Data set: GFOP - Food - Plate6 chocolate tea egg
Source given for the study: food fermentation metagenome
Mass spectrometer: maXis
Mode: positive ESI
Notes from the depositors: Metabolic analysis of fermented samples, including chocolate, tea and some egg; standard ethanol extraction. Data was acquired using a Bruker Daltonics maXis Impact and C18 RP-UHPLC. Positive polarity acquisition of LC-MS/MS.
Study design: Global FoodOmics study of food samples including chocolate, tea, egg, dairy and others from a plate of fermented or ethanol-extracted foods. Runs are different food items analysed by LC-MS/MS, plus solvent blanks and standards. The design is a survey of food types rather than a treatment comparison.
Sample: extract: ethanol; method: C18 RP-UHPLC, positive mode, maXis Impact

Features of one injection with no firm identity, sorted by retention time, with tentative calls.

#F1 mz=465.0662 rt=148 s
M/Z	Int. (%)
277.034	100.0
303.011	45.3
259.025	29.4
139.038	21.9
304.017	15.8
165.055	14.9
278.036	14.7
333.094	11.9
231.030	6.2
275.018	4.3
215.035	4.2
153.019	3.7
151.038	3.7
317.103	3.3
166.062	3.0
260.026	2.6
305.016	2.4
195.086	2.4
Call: C20H17O13+; most likely C20H16O13 as [M+H]+. No structure assigned.
Peak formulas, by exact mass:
  139.038 C7H7O3+
  165.055 C9H9O3+
  215.035 C12H7O4+
  231.030 C12H7O5+
  259.025 C13H7O6+
  275.018 C13H7O7+
  277.034 C13H9O7+
  333.094 C17H17O7+

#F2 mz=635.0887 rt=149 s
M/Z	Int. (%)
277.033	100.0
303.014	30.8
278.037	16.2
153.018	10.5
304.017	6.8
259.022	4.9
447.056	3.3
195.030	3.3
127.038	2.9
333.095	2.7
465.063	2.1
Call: C27H23O18+; most likely C27H22O18 as [M+H]+. No structure assigned.
Peak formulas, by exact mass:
  153.018 C7H5O4+
  259.022 C13H7O6+
  277.033 C13H9O7+
Chance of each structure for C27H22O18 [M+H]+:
  Corilagin, O=C(OC1OC2COC(=O)c3cc(O)c(O)c(O)c3-c3c(cc(O)c(O)c3O)C(=O)OC(C2O)C1O)c1cc(O)c(O)c(O)c1 30%
  Strictinin, O=C(OC1OC2COC(=O)c3cc(O)c(O)c(O)c3-c3c(cc(O)c(O)c3O)C(=O)OC2C(O)C1O)c1cc(O)c(O)c(O)c1 9%
  O=C(OC(C(=O)CO)C1OC(=O)c2cc(O)c(O)c(O)c2-c2c(cc(O)c(O)c2O)C(=O)OCC1O)c1cc(O)c(O)c(O)c1 3%
  not listed 58%

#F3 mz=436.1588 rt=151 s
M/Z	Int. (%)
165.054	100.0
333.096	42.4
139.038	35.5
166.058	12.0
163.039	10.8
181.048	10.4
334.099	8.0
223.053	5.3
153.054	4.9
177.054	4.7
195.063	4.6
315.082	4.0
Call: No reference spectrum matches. Formula candidates: C19H27NNaO9+ (100% of fragment height).

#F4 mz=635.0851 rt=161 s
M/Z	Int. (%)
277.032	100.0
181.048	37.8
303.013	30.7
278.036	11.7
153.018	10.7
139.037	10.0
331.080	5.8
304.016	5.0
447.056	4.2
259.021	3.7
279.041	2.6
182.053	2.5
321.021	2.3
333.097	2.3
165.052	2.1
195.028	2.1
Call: C27H23O18+; most likely C27H22O18 as [M+H]+. No structure assigned. This scan alone may not settle the call.
Peak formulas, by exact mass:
  139.037 C7H7O3+
  153.018 C7H5O4+
  181.048 C9H9O4+
  277.032 C13H9O7+
  331.080 C17H15O7+
Chance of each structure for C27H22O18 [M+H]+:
  Corilagin, O=C(OC1OC2COC(=O)c3cc(O)c(O)c(O)c3-c3c(cc(O)c(O)c3O)C(=O)OC(C2O)C1O)c1cc(O)c(O)c(O)c1 21%
  Strictinin, O=C(OC1OC2COC(=O)c3cc(O)c(O)c(O)c3-c3c(cc(O)c(O)c3O)C(=O)OC2C(O)C1O)c1cc(O)c(O)c(O)c1 7%
  not listed 72%

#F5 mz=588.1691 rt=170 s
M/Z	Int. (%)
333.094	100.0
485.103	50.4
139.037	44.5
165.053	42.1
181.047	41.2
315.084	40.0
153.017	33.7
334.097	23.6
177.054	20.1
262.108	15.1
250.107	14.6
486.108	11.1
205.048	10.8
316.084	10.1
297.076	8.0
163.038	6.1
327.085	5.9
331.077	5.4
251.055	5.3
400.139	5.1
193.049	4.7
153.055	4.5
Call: The ion is C28H30NO13+. This scan alone may not settle the call.
Peak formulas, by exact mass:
  139.037 C7H7O3+
  153.017 C7H5O4+
  153.055 C8H9O3+
  163.038 C9H7O3+
  165.053 C9H9O3+
  177.054 C10H9O3+
  181.047 C9H9O4+
  193.049 C10H9O4+
  205.048 C11H9O4+
  250.107 C13H16NO4+
  251.055 C12H11O6+
  262.108 C14H16NO4+
  297.076 C17H13O5+
  315.084 C17H15O6+
  327.085 C18H15O6+
  331.077 C17H15O7+
  333.094 C17H17O7+
  400.139 C21H22NO7+
  485.103 C24H21O11+

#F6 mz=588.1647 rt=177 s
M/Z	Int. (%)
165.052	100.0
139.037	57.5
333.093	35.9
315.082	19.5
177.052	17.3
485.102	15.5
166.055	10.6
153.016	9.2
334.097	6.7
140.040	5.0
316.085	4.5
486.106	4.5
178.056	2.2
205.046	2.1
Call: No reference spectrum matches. No confident formula.

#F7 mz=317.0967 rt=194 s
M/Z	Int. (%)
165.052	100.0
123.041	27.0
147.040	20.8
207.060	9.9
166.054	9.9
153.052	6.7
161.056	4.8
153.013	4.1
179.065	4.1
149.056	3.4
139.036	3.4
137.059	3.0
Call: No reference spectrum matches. Formula candidates: C12H17N2O8+ (94% of fragment height).

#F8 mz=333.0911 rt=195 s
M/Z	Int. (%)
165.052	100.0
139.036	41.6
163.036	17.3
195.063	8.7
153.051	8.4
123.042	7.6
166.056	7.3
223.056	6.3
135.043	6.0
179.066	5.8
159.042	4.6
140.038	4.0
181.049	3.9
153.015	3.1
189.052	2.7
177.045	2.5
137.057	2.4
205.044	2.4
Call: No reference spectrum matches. Formula candidates: C12H17N2O9+ (97% of fragment height).

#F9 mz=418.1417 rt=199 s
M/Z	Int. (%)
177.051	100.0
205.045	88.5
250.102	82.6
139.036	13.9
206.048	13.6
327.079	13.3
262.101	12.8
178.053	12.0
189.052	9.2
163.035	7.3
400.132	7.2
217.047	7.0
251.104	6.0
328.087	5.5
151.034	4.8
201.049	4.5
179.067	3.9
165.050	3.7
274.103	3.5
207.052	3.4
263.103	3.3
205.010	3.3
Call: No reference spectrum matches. Formula candidates: C16H24N3O10+ (100% of fragment height); C20H21FN3O6+ (100% of fragment height). Losses from the precursor: C3H9NO2 to 327.079.

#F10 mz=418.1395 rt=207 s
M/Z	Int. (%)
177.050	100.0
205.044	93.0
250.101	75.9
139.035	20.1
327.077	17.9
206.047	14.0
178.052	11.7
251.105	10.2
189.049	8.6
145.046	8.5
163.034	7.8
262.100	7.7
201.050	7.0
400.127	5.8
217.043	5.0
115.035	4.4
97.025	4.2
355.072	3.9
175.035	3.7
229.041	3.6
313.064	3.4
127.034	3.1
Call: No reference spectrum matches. Formula candidates: C21H21N3NaO5+ (100% of fragment height). Under C21H21N3NaO5+: fragment formulas: 400.127 C21H19N3NaO4+, 262.100 C16H12N3O+, 145.046 C4H10NaO4+, 97.025 C3H6NaO2+. Losses from the precursor: C3H9NO2 to 327.077.

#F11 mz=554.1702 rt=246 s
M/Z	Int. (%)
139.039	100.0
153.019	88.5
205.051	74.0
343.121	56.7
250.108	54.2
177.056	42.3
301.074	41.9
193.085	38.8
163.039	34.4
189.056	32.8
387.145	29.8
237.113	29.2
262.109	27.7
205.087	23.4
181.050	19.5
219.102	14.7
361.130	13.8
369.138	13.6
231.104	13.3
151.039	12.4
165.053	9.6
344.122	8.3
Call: [M+H]+ of C28H27NO11; best candidate, uncertain: Purines I-IV gallate, CCN1C(=O)CCC1c1c(O)cc(O)c2c1OC(c1ccc(O)c(O)c1)C(OC(=O)c1cc(O)c(O)c(O)c1)C2. This scan alone may not settle the call.
Peak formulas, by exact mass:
  139.039 C7H7O3+
  151.039 C8H7O3+
  153.019 C7H5O4+
  163.039 C9H7O3+
  165.053 C9H9O3+
  177.056 C10H9O3+
  181.050 C9H9O4+
  193.085 C11H13O3+
  205.051 C11H9O4+
  205.087 C12H13O3+
  219.102 C13H15O3+
  237.113 C13H17O4+
  250.108 C13H16NO4+
  262.109 C14H16NO4+
  301.074 C9H17O11+
  361.130 C19H21O7+
  387.145 C21H23O7+
Chance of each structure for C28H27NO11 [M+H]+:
  Purines I-IV gallate, CCN1C(=O)CCC1c1c(O)cc(O)c2c1OC(c1ccc(O)c(O)c1)C(OC(=O)c1cc(O)c(O)c(O)c1)C2 62%
  not listed 38%

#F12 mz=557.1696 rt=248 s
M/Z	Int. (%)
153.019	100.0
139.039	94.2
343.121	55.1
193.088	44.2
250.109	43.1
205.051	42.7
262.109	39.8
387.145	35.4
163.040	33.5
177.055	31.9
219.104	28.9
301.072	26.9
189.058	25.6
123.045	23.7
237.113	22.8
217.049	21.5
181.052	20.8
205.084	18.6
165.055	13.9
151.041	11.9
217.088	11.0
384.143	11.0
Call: C28H29O12+; most likely C28H28O12 as [M+H]+. No structure assigned.
Peak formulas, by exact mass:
  123.045 C7H7O2+
  139.039 C7H7O3+
  153.019 C7H5O4+
  163.040 C9H7O3+
  165.055 C9H9O3+
  177.055 C10H9O3+
  193.088 C11H13O3+
  205.051 C11H9O4+
  205.084 C12H13O3+
  217.049 C12H9O4+
  237.113 C13H17O4+
  301.072 C16H13O6+
  387.145 C21H23O7+

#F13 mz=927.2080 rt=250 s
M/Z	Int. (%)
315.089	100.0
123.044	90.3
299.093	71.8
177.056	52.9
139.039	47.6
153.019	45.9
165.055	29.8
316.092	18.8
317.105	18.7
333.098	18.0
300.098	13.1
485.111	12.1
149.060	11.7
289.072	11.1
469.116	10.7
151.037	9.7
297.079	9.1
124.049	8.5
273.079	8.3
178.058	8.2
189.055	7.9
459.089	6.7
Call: Ion formula probably C48H40NaO18+. Another ion of the same compound would help confirm this.
Peak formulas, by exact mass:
  123.044 C7H7O2+
  139.039 C7H7O3+
  149.060 C9H9O2+
  153.019 C7H5O4+
  165.055 C9H9O3+
  177.056 C10H9O3+
  189.055 C11H9O3+
  273.079 C8H17O10+
  289.072 C15H13O6+
  299.093 C17H15O5+

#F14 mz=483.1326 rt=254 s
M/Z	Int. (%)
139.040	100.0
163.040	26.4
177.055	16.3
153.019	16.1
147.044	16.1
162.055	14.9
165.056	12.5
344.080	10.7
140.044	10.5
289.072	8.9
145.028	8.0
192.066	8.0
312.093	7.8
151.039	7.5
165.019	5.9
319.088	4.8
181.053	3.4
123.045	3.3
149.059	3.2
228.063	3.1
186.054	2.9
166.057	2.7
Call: [M+H]+ of C25H22O10; a weak lead is Epigallocatechin-3-O-ferulate, COc1cc(C=CC(=O)OC2Cc3c(O)cc(O)cc3OC2c2cc(O)c(O)c(O)c2)ccc1O or something close to it. Likely class: Flavonoids.
Peak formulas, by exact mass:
  139.040 C7H7O3+
  145.028 C9H5O2+
  147.044 C9H7O2+
  151.039 C8H7O3+
  153.019 C7H5O4+
  163.040 C9H7O3+
  165.019 C8H5O4+
  177.055 C10H9O3+
  289.072 C15H13O6+
Chance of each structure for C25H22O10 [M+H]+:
  Epigallocatechin-3-O-ferulate, COc1cc(C=CC(=O)OC2Cc3c(O)cc(O)cc3OC2c2cc(O)c(O)c(O)c2)ccc1O 36%
  not listed 64%

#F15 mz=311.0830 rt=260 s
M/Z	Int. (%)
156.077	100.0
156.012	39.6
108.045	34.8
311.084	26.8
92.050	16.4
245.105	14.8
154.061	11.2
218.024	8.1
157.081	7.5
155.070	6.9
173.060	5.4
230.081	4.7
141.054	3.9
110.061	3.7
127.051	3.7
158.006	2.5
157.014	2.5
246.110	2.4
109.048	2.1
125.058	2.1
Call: Likely Sulfadimethoxine, COc1cc(NS(=O)(=O)c2ccc(N)cc2)nc(OC)n1 (C12H14N4O4S, [M+H]+). Likely class: Benzene and substituted derivatives.
Peak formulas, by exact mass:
  92.050 C6H6N+ (piece *c1ccc(N)cc1)
  108.045 C6H6NO+
  154.061 C6H8N3O2+ (piece *Nc1cc(OC)nc(OC)n1)
  155.070 C8H11O3+
  156.012 C6H6NO2S+ (piece *S(=O)(=O)c1ccc(N)cc1)
  156.077 C6H10N3O2+ (piece *Nc1cc(OC)nc(OC)n1)
  218.024 C6H8N3O4S+ (piece *S(=O)(=O)Nc1cc(OC)nc(OC)n1)
  245.105 C12H13N4O2+
  311.084 C12H15N4O4S+ precursor
Chance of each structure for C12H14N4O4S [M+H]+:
  Sulfadimethoxine, COc1cc(NS(=O)(=O)c2ccc(N)cc2)nc(OC)n1 79%
  sulphamoprine, COc1cc(OC)nc(NS(=O)(=O)c2ccc(N)cc2)n1 9%
  Sulfadoxine, COc1ncnc(NS(=O)(=O)c2ccc(N)cc2)c1OC 5%
  not listed 7%

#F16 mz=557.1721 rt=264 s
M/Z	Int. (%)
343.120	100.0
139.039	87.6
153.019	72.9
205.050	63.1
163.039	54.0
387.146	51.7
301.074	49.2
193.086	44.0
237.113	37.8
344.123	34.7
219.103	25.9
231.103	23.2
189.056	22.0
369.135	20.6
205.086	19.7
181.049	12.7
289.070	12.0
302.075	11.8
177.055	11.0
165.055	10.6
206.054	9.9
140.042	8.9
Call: C28H29O12+; most likely C28H28O12 as [M+H]+. No structure assigned.
Peak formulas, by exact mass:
  139.039 C7H7O3+
  153.019 C7H5O4+
  163.039 C9H7O3+
  165.055 C9H9O3+
  177.055 C10H9O3+
  181.049 C9H9O4+
  189.056 C11H9O3+
  193.086 C11H13O3+
  205.050 C11H9O4+
  205.086 C12H13O3+
  219.103 C13H15O3+
  231.103 C14H15O3+
  237.113 C13H17O4+
  289.070 C15H13O6+
  387.146 C21H23O7+

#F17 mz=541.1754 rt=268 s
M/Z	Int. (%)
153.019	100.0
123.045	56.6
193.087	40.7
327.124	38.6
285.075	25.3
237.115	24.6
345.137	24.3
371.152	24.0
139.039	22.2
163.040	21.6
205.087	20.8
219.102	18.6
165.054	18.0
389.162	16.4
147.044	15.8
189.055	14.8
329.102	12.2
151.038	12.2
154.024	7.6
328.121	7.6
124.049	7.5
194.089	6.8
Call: C28H29O11+; most likely C28H28O11 as [M+H]+. No structure assigned.
Peak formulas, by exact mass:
  123.045 C7H7O2+
  139.039 C7H7O3+
  147.044 C9H7O2+
  151.038 C8H7O3+
  153.019 C7H5O4+
  163.040 C9H7O3+
  165.054 C9H9O3+
  189.055 C11H9O3+
  193.087 C11H13O3+
  205.087 C12H13O3+
  219.102 C13H15O3+
  237.115 C13H17O4+
  285.075 C16H13O5+
  327.124 C19H19O5+
  329.102 C18H17O6+
  371.152 C21H23O6+
  389.162 C21H25O7+

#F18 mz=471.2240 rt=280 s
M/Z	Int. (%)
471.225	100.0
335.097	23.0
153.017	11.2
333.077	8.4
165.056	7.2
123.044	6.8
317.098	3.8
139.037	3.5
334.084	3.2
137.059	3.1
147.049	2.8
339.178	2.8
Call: C21H36NaO10+; most likely C21H36O10 as [M+Na]+. No structure assigned.
Peak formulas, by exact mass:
  123.044 C7H7O2+
  137.059 C8H9O2+
  139.037 C5H8NaO3+
  165.056 C9H9O3+
  333.077 C11H18NaO10+
  339.178 C16H28NaO6+
  471.225 C21H36NaO10+ precursor
Chance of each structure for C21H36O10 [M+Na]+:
  C=CC(C)(CCC=C(C)C)OC1OC(COC2OC(CO)C(O)C2O)C(O)C(O)C1O 22%
  Linalyl beta-vicianoside, C=CC(C)(CCC=C(C)C)OC1OC(COC2OCC(O)C(O)C2O)C(O)C(O)C1O 14%
  not listed 64%

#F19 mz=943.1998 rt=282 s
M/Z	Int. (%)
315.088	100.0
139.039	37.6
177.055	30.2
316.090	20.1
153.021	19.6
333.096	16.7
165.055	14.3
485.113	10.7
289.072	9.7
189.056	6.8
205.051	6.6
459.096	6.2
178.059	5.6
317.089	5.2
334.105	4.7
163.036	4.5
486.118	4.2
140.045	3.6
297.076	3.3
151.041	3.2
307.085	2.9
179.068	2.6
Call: [M+H]+ of C46H38O22; a weak lead is CC(c1c(O)cc2c(c1O)CC(OC(=O)c1cc(O)c(O)c(O)c1)C(c1cc(O)c(O)c(O)c1)O2)c1c(O)cc(O)c2c1OC(c1cc(O)c(O)c(O)c1)C(OC(=O)c1cc(O)c(O)c(O)c1)C2 or something close to it.
Peak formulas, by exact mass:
  139.039 C7H7O3+
  165.055 C9H9O3+
  177.055 C10H9O3+
  189.056 C11H9O3+
  205.051 C11H9O4+
  289.072 C15H13O6+
  317.089 C13H17O9+
  333.096 C17H17O7+
Chance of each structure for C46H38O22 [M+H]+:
  CC(c1c(O)cc2c(c1O)CC(OC(=O)c1cc(O)c(O)c(O)c1)C(c1cc(O)c(O)c(O)c1)O2)c1c(O)cc(O)c2c1OC(c1cc(O)c(O)c(O)c1)C(OC(=O)c1cc(O)c(O)c(O)c1)C2 21%
  CC(c1c(O)cc2c(c1O)CC(OC(=O)c1cc(O)c(O)c(O)c1)C(c1cc(O)c(O)c(O)c1)O2)c1c(O)cc2c(c1O)CC(OC(=O)c1cc(O)c(O)c(O)c1)C(c1cc(O)c(O)c(O)c1)O2 14%
  CC(c1c(O)cc(O)c2c1OC(c1cc(O)c(O)c(O)c1)C(OC(=O)c1cc(O)c(O)c(O)c1)C2)c1c(O)cc(O)c2c1OC(c1cc(O)c(O)c(O)c1)C(OC(=O)c1cc(O)c(O)c(O)c1)C2 (in silico) 3%
  not listed 62%

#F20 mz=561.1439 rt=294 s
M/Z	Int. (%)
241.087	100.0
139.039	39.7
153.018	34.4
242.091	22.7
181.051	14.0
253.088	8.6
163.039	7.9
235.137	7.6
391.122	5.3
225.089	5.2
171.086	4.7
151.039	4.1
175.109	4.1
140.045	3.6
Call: [M+H]+ of C30H24O11; best candidate, uncertain: O=C(OC1Cc2c(O)cc(O)c(C=Cc3ccccc3)c2OC1c1cc(O)c(O)c(O)c1)c1cc(O)c(O)c(O)c1.
Peak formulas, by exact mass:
  139.039 C7H7O3+
  151.039 C8H7O3+
  153.018 C7H5O4+
  163.039 C9H7O3+
  225.089 C15H13O2+
  241.087 C15H13O3+
  253.088 C16H13O3+
Chance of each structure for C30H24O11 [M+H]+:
  O=C(OC1Cc2c(O)cc(O)c(C=Cc3ccccc3)c2OC1c1cc(O)c(O)c(O)c1)c1cc(O)c(O)c(O)c1 61%
  not listed 39%

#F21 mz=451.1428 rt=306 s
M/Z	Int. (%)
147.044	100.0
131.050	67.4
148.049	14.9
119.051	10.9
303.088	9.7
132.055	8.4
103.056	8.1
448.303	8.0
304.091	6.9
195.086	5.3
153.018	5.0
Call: C25H23O8+; most likely C25H22O8 as [M+H]+. No structure assigned.
Peak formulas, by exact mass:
  103.056 C8H7+
  131.050 C9H7O+
  147.044 C9H7O2+
  153.018 C7H5O4+
  303.088 C16H15O6+

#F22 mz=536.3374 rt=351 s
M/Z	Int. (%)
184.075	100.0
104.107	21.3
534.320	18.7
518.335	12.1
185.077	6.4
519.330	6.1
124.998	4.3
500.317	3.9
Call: A weak lead: LPC 18:2;O, C26H50NO8P, [M+H]+.
Peak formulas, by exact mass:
  104.107 C5H14NO+
  124.998 C2H6O4P+
